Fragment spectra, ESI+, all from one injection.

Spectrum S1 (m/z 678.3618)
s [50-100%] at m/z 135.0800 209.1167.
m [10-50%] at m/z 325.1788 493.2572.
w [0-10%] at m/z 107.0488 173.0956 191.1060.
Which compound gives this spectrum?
Tentatively CC(C)(c1ccc(OCC(O)CO)cc1)c1ccc(OCC(O)COc2ccc(C(C)(C)c3ccc(OCC(O)CO)cc3)cc2)cc1 (C39H48O9, [M+NH4]+). Likely class: Benzene and substituted derivatives. Confidence 0.56. RT = 4.5 min.
Possible structures for C39H48O9 [M+NH4]+ (probability): CC(C)(c1ccc(OCC(O)CO)cc1)c1ccc(OCC(O)COc2ccc(C(C)(C)c3ccc(OCC(O)CO)cc3)cc2)cc1 56%; COC(O)COc1ccc(C(C)(C)c2ccc(OCC(O)COc3ccc(C(C)(C)c4ccc(OCC(O)OC)cc4)cc3)cc2)cc1 9%; none of these 35%
Peak assignments: 107.0488 C7H7O+; 135.0800 C9H11O+; 173.0956 C12H13O+; 209.1167 C12H17O3+; 325.1788 C21H25O3+; 493.2572 C30H37O6+

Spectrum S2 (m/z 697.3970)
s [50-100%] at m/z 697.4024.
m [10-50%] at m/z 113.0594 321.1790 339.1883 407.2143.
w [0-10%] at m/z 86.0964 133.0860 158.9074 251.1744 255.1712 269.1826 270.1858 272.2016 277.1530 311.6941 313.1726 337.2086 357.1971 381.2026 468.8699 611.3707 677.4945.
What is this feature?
Small ions: 133.0860 C6H13O3+, 113.0594 C6H9O2+, 86.0964 C5H12N+. RT = 4.5 min

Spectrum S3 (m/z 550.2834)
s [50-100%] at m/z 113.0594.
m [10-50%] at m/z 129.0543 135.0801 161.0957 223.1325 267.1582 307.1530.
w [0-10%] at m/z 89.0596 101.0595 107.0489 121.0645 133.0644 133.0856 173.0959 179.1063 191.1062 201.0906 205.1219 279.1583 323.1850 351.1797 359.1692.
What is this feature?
Small ions: 135.0801 C9H11O+, 133.0856 C6H13O3+, 129.0543 C6H9O3+, 113.0594 C6H9O2+, 101.0595 C5H9O2+, 89.0596 C4H9O2+. RT = 4.5 min

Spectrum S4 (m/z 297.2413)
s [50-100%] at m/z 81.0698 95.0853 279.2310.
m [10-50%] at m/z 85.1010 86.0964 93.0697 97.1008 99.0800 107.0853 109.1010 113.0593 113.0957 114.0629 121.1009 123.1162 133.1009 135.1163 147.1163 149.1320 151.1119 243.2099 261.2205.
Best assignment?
Neutral losses: H2O to 279.2310, 2 H2O to 261.2205, 3 H2O to 243.2099. Small ions: 151.1119 C10H15O+, 149.1320 C11H17+, 135.1163 C10H15+, 123.1162 C9H15+, 121.1009 C9H13+, 113.0957 C7H13O+, 113.0593 C6H9O2+, 109.1010 C8H13+, 107.0853 C8H11+, 97.1008 C7H13+, 95.0853 C7H11+, 93.0697 C7H9+, 86.0964 C5H12N+, 85.1010 C6H13+, 81.0698 C6H9+. Possible markers: 86.0964 (leucine or isoleucine immonium). RT = 4.6 min

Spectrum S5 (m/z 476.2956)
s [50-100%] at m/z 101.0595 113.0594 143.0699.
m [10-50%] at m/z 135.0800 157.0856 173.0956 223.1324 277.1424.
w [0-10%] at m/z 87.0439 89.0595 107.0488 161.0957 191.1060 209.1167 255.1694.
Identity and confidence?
C22H42N3O8+; most likely C22H38N2O8 as [M+NH4]+. No structure assigned. Likely class: Carboxylic acids and derivatives. Another ion of the same compound would help confirm this. Confidence 0.73. RT = 4.6 min.
Peak assignments: 101.0595 C5H9O2+; 113.0594 C6H9O2+; 135.0800 C9H11O+; 143.0699 C7H11O3+; 157.0856 C8H13O3+; 173.0956 C12H13O+; 209.1167 C12H17O3+; 223.1324 C13H19O3+

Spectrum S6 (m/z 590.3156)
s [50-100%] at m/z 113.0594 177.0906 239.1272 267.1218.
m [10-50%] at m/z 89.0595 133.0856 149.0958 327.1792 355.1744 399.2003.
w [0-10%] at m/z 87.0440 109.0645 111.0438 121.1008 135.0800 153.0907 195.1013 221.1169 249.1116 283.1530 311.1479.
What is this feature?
C28H48NO12+; most likely C28H44O12 as [M+NH4]+. No structure assigned. Confidence 0.83. RT = 4.6 min.
Peak assignments: 89.0595 C4H9O2+; 109.0645 C7H9O+; 113.0594 C6H9O2+; 121.1008 C9H13+; 133.0856 C6H13O3+; 149.0958 C10H13O+; 177.0906 C11H13O2+; 195.1013 C11H15O3+; 221.1169 C13H17O3+; 239.1272 C13H19O4+; 267.1218 C14H19O5+; 327.1792 C17H27O6+; 355.1744 C18H27O7+; 399.2003 C20H31O8+

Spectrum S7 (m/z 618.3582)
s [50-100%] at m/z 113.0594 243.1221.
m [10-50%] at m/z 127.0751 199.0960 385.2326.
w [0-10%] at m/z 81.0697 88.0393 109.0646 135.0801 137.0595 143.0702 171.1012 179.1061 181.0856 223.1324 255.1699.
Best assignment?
Small ions: 171.1012 C9H15O3+, 135.0801 C9H11O+, 127.0751 C7H11O2+, 113.0594 C6H9O2+, 109.0646 C7H9O+. RT = 4.6 min

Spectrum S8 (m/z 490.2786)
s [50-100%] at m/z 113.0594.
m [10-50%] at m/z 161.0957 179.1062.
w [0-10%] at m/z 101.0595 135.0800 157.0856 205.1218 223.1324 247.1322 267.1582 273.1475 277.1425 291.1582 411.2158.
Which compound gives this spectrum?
C27H40NO7+; most likely C27H36O7 as [M+NH4]+. No structure assigned. Likely class: Benzene and substituted derivatives. Confidence 0.85. RT = 4.6 min.
Peak assignments: 101.0595 C5H9O2+; 113.0594 C6H9O2+; 135.0800 C9H11O+; 157.0856 C8H13O3+; 161.0957 C11H13O+; 179.1062 C11H15O2+; 205.1218 C13H17O2+; 223.1324 C13H19O3+; 247.1322 C15H19O3+; 267.1582 C15H23O4+; 277.1425 C16H21O4+; 411.2158 C25H31O5+ (loss of C2H9NO2)

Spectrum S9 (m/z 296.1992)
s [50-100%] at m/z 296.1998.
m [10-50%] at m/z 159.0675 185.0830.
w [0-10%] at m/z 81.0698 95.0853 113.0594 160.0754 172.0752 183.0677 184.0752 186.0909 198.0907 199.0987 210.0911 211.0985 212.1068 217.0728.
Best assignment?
Candidate ion formulas, none certain: C20H26NO+ (92% of fragment height). The first would be C20H25NO as [M+H]+. Assuming C20H26NO+: assigned ions: 212.1068 C14H14NO+, 210.0911 C14H12NO+, 198.0907 C13H12NO+, 186.0909 C12H12NO+, 184.0752 C12H10NO+, 172.0752 C11H10NO+, 160.0754 C10H10NO+, 95.0853 C7H11+, 81.0698 C6H9+. RT = 4.7 min

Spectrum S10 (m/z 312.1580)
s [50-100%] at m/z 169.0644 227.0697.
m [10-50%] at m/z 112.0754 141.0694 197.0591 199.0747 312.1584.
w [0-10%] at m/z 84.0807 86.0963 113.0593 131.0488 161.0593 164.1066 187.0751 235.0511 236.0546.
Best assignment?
Likely Piperettine, O=C(C=CC=CC=Cc1ccc2c(c1)OCO2)N1CCCCC1 (C19H21NO3, [M+H]+). Likely class: Benzodioxoles. Confidence 0.71. RT = 4.7 min.
Possible structures for C19H21NO3 [M+H]+ (probability): Piperettine, O=C(C=CC=CC=Cc1ccc2c(c1)OCO2)N1CCCCC1 71%; none of these 29%
Peak assignments: 84.0807 C5H10N+ tetrahydropyridinium (piperidine type); 86.0963 C5H12N+ (piece *N1CCCCC1); 112.0754 C6H10NO+ (piece *C(=O)N1CCCCC1); 131.0488 C9H7O+; 141.0694 C11H9+; 161.0593 C10H9O2+; 164.1066 C10H14NO+ (piece *C=CC=CC(=O)N1CCCCC1); 169.0644 C12H9O+; 197.0591 C13H9O2+; 199.0747 C13H11O2+ (piece *C=CC=CC=Cc1ccc2c(c1)OCO2); 227.0697 C14H11O3+ (piece *C(=O)C=CC=CC=Cc1ccc2c(c1)OCO2); 312.1584 precursor

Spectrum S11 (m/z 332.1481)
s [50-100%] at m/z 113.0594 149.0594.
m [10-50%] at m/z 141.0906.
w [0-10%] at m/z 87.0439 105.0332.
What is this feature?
Tentatively Diethylene glycol dibenzoate, O=C(OCCOCCOC(=O)c1ccccc1)c1ccccc1 (C18H18O5, [M+NH4]+). Confidence 0.69. RT = 4.7 min.
Possible structures for C18H18O5 [M+NH4]+ (probability): Diethylene glycol dibenzoate, O=C(OCCOCCOC(=O)c1ccccc1)c1ccccc1 69%; none of these 31%
Peak assignments: 87.0439 C4H7O2+; 105.0332 C7H5O+; 113.0594 C6H9O2+; 141.0906 C8H13O2+; 149.0594 C9H9O2+

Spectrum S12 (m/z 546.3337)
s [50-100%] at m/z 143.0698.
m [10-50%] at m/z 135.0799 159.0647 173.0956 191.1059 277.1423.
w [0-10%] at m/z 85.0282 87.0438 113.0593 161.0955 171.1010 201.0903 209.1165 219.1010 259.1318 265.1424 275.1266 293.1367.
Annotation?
Ion formula probably C26H48N3O9+. Another ion of the same compound would help confirm this. Confidence 0.57. RT = 4.7 min.
Peak assignments: 87.0438 C4H7O2+; 113.0593 C6H9O2+; 135.0799 C9H11O+; 143.0698 C7H11O3+; 159.0647 C7H11O4+; 171.1010 C9H15O3+; 173.0956 C12H13O+; 191.1059 C12H15O2+; 201.0903 C13H13O2+; 209.1165 C12H17O3+; 265.1424 C15H21O4+; 277.1423 C16H21O4+; 293.1367 C16H21O5+

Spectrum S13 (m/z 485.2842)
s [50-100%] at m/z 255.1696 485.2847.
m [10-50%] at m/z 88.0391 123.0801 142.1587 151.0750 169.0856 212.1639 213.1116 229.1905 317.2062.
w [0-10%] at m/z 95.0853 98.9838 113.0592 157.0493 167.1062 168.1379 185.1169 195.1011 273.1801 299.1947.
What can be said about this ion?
Ion formula probably C24H41N2O8+. Confidence 0.65. RT = 4.7 min.
Peak assignments: 88.0391 C3H6NO2+; 95.0853 C7H11+; 123.0801 C8H11O+; 142.1587 C9H20N+; 151.0750 C9H11O2+; 167.1062 C10H15O2+; 168.1379 C10H18NO+; 169.0856 C9H13O3+; 195.1011 C11H15O3+; 212.1639 C12H22NO2+; 213.1116 C11H17O4+; 229.1905 C12H25N2O2+; 255.1696 C13H23N2O3+; 273.1801 C13H25N2O4+; 317.2062 C15H29N2O5+; 485.2847 precursor

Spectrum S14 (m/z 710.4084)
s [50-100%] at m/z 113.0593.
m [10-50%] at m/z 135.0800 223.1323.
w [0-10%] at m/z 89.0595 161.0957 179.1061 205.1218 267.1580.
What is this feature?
C37H60NO12+; most likely C37H56O12 as [M+NH4]+. No structure assigned. Likely class: Benzene and substituted derivatives. Confidence 0.80. RT = 4.8 min.
Possible structures for C37H56O12 [M+NH4]+ (probability): C=C(C)C(=O)OCCOCCOCCOCCOCCOCCOCCOc1ccc(C(C)(C)c2ccc(OCCOCCO)cc2)cc1 (in silico) 13%; C=C(C)C(=O)OCCOCCOCCOCCOCCOCCOc1ccc(C(C)(C)c2ccc(OCCOCCOCCO)cc2)cc1 (in silico) 4%; none of these 83%
Peak assignments: 113.0593 C6H9O2+; 135.0800 C9H11O+; 161.0957 C11H13O+; 223.1323 C13H19O3+

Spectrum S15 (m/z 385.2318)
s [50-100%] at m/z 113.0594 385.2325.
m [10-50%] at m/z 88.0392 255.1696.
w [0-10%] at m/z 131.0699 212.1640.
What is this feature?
[M+H]+ of C19H32N2O6; a weak lead is C=C(C)C(=O)OCCOC(=O)NC1CC(C)(C)CC(C)(CNC(=O)OC)C1 or something close to it. Likely class: Carboxylic acids and derivatives. Confidence 0.51. RT = 4.8 min.
Possible structures for C19H32N2O6 [M+H]+ (probability): C=C(C)C(=O)OCCOC(=O)NC1CC(C)(C)CC(C)(CNC(=O)OC)C1 41%; C=C(C)C(=O)OCCOC(=O)NCC1(C)CC(NC(=O)OC)CC(C)(C)C1 (in silico) 8%; none of these 51%
Peak assignments: 88.0392 C3H6NO2+; 113.0594 C6H9O2+; 212.1640 C12H22NO2+; 255.1696 C13H23N2O3+; 385.2325 precursor

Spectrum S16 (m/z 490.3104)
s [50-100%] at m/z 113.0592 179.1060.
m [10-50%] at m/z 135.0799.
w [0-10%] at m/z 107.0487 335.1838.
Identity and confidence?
C23H44N3O8+; most likely C23H40N2O8 as [M+NH4]+. No structure assigned. Likely class: Carboxylic acids and derivatives. Another ion of the same compound would help confirm this. Confidence 0.82. RT = 4.9 min.
Peak assignments: 113.0592 C6H9O2+; 135.0799 C9H11O+; 179.1060 C11H15O2+

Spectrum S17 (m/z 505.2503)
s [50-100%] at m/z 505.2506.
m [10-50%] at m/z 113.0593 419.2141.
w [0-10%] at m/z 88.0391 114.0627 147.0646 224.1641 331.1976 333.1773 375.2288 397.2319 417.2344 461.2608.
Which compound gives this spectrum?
Neutral losses: CO2 to 461.2608. Small ions: 113.0593 C6H9O2+, 88.0391 C3H6NO2+. Candidate ion formulas, none certain: C24H38N2NaO8+ (94% of fragment height). RT = 4.9 min

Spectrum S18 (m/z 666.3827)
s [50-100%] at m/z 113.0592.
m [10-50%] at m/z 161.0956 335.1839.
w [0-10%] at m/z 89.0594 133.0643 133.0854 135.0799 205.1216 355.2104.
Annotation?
C35H56NO11+; most likely C35H52O11 as [M+NH4]+. No structure assigned. Likely class: Benzene and substituted derivatives. Confidence 0.85. RT = 4.9 min.
Possible structures for C35H52O11 [M+NH4]+ (probability): C=C(C)C(=O)OCCOCCOCCOc1ccc(C(C)(C)c2ccc(OCCOCCOCCOCCOCCO)cc2)cc1 (in silico) 8%; C=C(C)C(=O)OCCOCCOCCOCCOCCOCCOc1ccc(C(C)(C)c2ccc(OCCOCCO)cc2)cc1 (in silico) 5%; none of these 87%
Peak assignments: 89.0594 C4H9O2+; 113.0592 C6H9O2+; 133.0854 C6H13O3+; 135.0799 C9H11O+; 161.0956 C11H13O+; 205.1216 C13H17O2+; 335.1839 C19H27O5+; 355.2104 C19H31O6+

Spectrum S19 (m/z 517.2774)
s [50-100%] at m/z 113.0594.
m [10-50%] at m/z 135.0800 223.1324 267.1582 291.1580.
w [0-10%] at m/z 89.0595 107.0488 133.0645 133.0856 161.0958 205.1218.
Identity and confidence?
Ion formula probably C29H41O8+. Confidence 0.51. RT = 4.9 min.
Peak assignments: 113.0594 C6H9O2+; 135.0800 C9H11O+; 161.0958 C11H13O+; 223.1324 C13H19O3+; 267.1582 C15H23O4+; 291.1580 C17H23O4+

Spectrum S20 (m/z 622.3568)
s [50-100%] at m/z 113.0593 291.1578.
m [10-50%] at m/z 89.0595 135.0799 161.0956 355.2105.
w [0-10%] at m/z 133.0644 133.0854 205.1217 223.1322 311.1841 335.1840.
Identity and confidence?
C33H52NO10+; most likely C33H48O10 as [M+NH4]+. No structure assigned. Likely class: Benzene and substituted derivatives. Confidence 0.89. RT = 4.9 min.
Possible structures for C33H48O10 [M+NH4]+ (probability): C=C(C)C(=O)OCCOCCOc1ccc(C(C)(C)c2ccc(OCCOCCOCCOCCOCCO)cc2)cc1 (in silico) 15%; C=C(C)C(=O)OCCOCCOCCOc1ccc(C(C)(C)c2ccc(OCCOCCOCCOCCO)cc2)cc1 (in silico) 5%; none of these 80%
Peak assignments: 89.0595 C4H9O2+; 113.0593 C6H9O2+; 133.0854 C6H13O3+; 135.0799 C9H11O+; 161.0956 C11H13O+; 205.1217 C13H17O2+; 291.1578 C17H23O4+; 355.2105 C19H31O6+

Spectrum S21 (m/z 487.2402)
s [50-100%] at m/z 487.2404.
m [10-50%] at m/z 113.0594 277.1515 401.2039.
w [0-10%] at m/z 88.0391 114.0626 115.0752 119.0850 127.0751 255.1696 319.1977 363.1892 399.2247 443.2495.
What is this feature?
Ion formula probably C24H36N2NaO7+. Confidence 0.69. RT = 4.9 min.
Peak assignments: 113.0594 C6H9O2+; 127.0751 C7H11O2+; 255.1696 C13H23N2O3+; 277.1515 C13H22N2NaO3+; 399.2247 C21H32N2NaO4+ (loss of C3H4O3); 401.2039 C20H30N2NaO5+ (loss of C4H6O2); 487.2404 precursor

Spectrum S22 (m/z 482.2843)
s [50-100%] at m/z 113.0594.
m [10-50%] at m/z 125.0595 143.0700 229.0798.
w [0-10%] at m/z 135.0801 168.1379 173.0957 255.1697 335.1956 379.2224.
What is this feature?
Small ions: 143.0700 C7H11O3+, 135.0801 C9H11O+, 125.0595 C7H9O2+, 113.0594 C6H9O2+. RT = 4.9 min

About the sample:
Source: Homo sapiens
Mass spectrometer: Q Exactive
Method: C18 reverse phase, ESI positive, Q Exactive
Extract: methanol-water (1:1)
Material: tooth powder
Clinical group: no disease reported
Title: phase2 1000 teeth
